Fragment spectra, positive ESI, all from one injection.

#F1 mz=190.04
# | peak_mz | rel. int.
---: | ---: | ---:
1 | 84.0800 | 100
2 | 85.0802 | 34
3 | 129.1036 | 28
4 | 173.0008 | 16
Likely inorganic or metal-containing ion. A better scan would help confirm this. It comes off at 1.0 min.

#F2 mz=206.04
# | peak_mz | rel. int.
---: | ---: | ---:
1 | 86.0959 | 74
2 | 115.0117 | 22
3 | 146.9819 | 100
Likely inorganic or metal-containing ion. A better scan would help confirm this. It comes off at 1.0 min.

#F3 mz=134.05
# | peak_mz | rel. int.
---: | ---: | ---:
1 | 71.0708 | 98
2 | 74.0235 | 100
Likely inorganic or metal-containing ion. A better scan would help confirm this. It comes off at 1.0 min.

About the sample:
Sample origin: Mus musculus
MS platform: ABI Sciex 5600 TripleTOF
Study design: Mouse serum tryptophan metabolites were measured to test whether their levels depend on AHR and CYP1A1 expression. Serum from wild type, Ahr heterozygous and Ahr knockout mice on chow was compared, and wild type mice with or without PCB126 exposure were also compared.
Material: serum
Genotype: wild type
Treatment: none (chow diet)
Study: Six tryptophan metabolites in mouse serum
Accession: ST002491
